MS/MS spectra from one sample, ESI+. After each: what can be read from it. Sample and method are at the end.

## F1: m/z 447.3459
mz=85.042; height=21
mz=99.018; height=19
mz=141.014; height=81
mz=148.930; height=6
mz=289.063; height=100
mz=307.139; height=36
Tentative composition C28H47O4+. This scan alone may not settle the call. Some main peaks are unassigned, so the spectrum may be mixed. Retention time: 76.2 min.

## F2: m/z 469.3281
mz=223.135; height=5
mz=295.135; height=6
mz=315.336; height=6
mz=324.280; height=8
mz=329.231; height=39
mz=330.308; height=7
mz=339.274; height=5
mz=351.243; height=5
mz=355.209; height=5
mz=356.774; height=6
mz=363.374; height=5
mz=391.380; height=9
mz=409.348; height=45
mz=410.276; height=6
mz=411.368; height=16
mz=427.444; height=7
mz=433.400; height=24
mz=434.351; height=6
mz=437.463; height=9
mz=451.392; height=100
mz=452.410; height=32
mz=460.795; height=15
Tentative composition C28H46NaO4+. This ion alone may not settle the call. Retention time: 76.5 min.

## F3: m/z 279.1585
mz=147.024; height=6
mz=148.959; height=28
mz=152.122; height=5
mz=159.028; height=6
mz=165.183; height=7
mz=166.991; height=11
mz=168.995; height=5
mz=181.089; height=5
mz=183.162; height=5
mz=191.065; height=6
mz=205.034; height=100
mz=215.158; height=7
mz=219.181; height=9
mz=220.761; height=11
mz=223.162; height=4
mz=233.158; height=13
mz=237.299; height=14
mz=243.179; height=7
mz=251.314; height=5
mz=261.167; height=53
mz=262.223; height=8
Tentative composition C16H23O4+. Some main peaks are unassigned, so the spectrum may be mixed. Retention time: 76.3 min.

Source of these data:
Source: Homo sapiens
MS platform: LTQ Orbitrap Velos
Treatment: MERS-CoV delta4b mutant infection
Material: Calu-3 2B4 cells
Method: lipidomics, positive mode
Time: 18 hours
Study: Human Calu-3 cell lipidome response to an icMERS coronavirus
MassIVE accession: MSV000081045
